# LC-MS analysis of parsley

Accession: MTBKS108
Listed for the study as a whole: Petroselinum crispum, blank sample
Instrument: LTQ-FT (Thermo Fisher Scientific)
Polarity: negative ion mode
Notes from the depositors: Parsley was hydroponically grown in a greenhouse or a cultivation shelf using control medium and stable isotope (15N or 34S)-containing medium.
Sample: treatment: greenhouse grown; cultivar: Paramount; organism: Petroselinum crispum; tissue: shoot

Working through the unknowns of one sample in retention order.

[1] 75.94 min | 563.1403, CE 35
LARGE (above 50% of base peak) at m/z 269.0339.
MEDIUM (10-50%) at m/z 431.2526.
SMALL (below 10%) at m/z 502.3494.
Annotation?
Ion formula probably C26H27O14-. A better scan would help confirm this. Some main peaks are unassigned, so the spectrum may be mixed. The spectrum may be mixed.

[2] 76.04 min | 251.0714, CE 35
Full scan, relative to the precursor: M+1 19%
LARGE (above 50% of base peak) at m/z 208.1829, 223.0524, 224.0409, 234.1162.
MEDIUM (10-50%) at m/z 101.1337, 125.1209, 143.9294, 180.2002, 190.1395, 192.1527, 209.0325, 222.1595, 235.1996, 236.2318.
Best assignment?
Ion formula C16H11O3-; adduct and structure open. A better scan would help confirm this. Some main peaks are unassigned, so the spectrum may be mixed.

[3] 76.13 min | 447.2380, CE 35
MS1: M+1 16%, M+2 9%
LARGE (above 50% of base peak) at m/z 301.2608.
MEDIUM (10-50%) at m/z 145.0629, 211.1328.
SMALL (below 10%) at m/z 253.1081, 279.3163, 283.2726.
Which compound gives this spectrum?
Ion formula probably C25H35O7-. A better scan would help confirm this. Some main peaks are unassigned, so the spectrum may be mixed.

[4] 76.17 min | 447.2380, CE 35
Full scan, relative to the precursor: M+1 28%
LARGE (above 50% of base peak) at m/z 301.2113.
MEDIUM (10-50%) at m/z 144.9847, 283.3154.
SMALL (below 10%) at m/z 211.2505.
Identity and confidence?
Ion formula probably C25H35O7-. Some main peaks are unassigned, so the spectrum may be mixed.

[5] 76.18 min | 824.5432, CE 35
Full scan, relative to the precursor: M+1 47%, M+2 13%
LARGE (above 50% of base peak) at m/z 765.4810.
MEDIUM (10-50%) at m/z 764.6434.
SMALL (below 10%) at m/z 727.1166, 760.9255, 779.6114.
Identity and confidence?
Ion formula probably C45H79NO10P-. A better scan would help confirm this. Some main peaks are unassigned, so the spectrum may be mixed.

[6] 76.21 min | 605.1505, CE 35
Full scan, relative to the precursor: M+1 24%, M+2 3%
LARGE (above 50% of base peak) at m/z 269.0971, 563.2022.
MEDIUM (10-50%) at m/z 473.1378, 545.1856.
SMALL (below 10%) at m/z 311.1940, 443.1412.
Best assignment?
Ion formula C28H29O15-; adduct and structure open. A better scan would help confirm this. Some main peaks are unassigned, so the spectrum may be mixed.

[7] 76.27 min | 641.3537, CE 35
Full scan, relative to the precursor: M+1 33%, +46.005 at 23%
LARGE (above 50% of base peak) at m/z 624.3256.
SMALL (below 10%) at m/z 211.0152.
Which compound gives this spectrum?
Precursor loses NH3 to 624.3256. Formula candidates: C27H54N4O11P- (89% of fragment height).

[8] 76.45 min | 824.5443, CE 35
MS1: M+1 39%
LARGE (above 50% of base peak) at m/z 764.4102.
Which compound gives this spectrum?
Ion formula probably C45H79NO10P-. Some main peaks are unassigned, so the spectrum may be mixed.

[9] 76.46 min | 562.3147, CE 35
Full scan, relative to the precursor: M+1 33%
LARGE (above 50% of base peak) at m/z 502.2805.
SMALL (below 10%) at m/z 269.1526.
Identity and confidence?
Ion formula probably C27H49NO9P-. A better scan would help confirm this. Some main peaks are unassigned, so the spectrum may be mixed.

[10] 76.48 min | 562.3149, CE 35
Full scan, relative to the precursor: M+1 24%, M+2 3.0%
LARGE (above 50% of base peak) at m/z 502.3059 [C26H47O7P-•].
SMALL (below 10%) at m/z 269.2132 [C16H29O3-].
Which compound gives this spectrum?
Ion formula probably C27H49NO9P-. A better scan would help confirm this.

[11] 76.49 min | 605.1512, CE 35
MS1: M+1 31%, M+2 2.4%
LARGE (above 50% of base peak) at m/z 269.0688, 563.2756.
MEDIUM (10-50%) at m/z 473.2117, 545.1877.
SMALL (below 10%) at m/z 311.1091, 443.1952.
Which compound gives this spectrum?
Ion formula probably C28H29O15-. A better scan would help confirm this. Some main peaks are unassigned, so the spectrum may be mixed.

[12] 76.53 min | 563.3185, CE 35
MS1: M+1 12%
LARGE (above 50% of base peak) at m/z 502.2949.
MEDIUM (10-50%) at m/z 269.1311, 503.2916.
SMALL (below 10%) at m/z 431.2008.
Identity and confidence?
Ion formula probably C27H49NO9P-. What was isolated is the M+1 isotope of that ion.

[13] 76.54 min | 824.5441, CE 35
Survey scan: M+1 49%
LARGE (above 50% of base peak) at m/z 764.4905 [C42H71NO9P- (C3H8O lost)].
What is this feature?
Likely the lipid PE 38:5 (C43H76NO8P, [M+CH3COO]-).

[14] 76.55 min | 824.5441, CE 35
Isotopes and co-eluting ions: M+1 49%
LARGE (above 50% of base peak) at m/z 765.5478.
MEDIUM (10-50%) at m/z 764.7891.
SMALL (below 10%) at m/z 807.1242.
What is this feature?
Ion formula probably C45H79NO10P-.

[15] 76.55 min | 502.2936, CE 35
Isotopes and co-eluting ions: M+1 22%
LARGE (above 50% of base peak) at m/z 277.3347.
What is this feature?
Ion formula probably C25H45NO7P-. Another ion of the same compound would help confirm this.

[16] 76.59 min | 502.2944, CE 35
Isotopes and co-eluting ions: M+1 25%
LARGE (above 50% of base peak) at m/z 277.2899 [C20H37-].
Best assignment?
Ion formula probably C25H45NO7P-. Another ion of the same compound would help confirm this.

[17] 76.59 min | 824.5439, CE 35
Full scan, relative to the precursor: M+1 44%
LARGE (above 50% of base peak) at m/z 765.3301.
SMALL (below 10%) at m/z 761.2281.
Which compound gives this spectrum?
Ion formula probably C45H79NO10P-. A better scan would help confirm this. Some main peaks are unassigned, so the spectrum may be mixed.

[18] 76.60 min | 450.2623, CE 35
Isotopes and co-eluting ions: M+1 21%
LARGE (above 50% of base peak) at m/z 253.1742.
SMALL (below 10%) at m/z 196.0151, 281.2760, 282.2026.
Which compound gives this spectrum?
Formula candidates: C20H40N3O6S- (89% of fragment height).

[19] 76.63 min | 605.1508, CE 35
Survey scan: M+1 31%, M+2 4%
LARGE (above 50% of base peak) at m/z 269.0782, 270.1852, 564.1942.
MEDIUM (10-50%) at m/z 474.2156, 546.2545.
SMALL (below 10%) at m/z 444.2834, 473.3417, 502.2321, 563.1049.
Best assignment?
Ion formula probably C28H29O15-. Some main peaks are unassigned, so the spectrum may be mixed.

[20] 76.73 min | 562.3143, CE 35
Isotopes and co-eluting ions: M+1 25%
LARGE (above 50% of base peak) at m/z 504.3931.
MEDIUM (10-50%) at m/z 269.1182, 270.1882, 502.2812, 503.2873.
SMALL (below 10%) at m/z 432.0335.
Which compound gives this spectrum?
Ion formula probably C27H49NO9P-. A better scan would help confirm this. Some main peaks are unassigned, so the spectrum may be mixed.

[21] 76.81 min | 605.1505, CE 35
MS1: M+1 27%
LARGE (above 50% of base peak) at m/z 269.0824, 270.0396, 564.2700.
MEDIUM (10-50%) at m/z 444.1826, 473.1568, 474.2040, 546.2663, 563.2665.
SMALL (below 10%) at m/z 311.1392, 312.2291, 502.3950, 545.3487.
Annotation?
Ion formula probably C28H29O15-. Some main peaks are unassigned, so the spectrum may be mixed.

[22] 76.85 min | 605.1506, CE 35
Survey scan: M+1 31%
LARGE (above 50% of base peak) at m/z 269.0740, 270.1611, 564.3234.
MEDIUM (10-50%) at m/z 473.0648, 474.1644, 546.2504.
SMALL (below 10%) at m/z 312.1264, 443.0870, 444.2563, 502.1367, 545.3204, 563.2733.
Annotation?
Ion formula probably C28H29O15-. A better scan would help confirm this. Some main peaks are unassigned, so the spectrum may be mixed.

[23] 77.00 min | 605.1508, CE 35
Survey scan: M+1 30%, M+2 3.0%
LARGE (above 50% of base peak) at m/z 269.0606, 563.2313.
MEDIUM (10-50%) at m/z 473.1091 [C23H21O11-], 545.2194.
SMALL (below 10%) at m/z 311.1163, 443.2197, 455.1315.
What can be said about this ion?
Ion formula probably C28H29O15-. A better scan would help confirm this.
Possible structures for C28H30O15 [M-H]- (probability): CC(=O)OC1C(Oc2cc(O)c3c(=O)cc(-c4ccc(O)cc4)oc3c2)OC(COC2OCC(O)(CO)C2O)C(O)C1O: 0.09 | 6''-Acetylapiin, CC(=O)OCC1OC(Oc2cc(O)c3c(=O)cc(-c4ccc(O)cc4)oc3c2)C(OC2OCC(O)(CO)C2O)C(O)C1O: 0.06 | none of these: 0.85

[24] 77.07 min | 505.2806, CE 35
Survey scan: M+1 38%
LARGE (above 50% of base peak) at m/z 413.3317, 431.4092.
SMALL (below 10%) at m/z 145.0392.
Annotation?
Ion formula probably C28H41O8-. A better scan would help confirm this. Some main peaks are unassigned, so the spectrum may be mixed.

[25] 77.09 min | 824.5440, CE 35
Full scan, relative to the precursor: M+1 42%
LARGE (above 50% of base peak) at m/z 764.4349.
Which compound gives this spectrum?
Ion formula probably C45H79NO10P-. A better scan would help confirm this. Some main peaks are unassigned, so the spectrum may be mixed.

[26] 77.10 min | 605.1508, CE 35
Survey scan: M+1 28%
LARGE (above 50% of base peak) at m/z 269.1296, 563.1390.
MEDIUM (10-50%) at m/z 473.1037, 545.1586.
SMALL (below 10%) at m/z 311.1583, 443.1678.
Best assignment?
Ion formula probably C28H29O15-. A better scan would help confirm this. Some main peaks are unassigned, so the spectrum may be mixed.

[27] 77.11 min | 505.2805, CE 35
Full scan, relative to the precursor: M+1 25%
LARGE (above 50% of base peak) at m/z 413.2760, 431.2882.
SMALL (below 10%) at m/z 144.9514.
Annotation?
Ion formula probably C28H41O8-. A better scan would help confirm this. Some main peaks are unassigned, so the spectrum may be mixed.

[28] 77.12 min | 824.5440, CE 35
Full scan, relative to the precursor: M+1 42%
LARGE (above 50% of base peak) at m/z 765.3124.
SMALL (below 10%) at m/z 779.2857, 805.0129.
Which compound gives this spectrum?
Ion formula probably C45H79NO10P-. Some main peaks are unassigned, so the spectrum may be mixed.

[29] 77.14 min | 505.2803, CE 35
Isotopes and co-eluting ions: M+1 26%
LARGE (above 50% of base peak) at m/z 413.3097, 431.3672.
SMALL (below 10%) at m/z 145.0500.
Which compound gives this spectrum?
Ion formula probably C28H41O8-. A better scan would help confirm this. Some main peaks are unassigned, so the spectrum may be mixed.
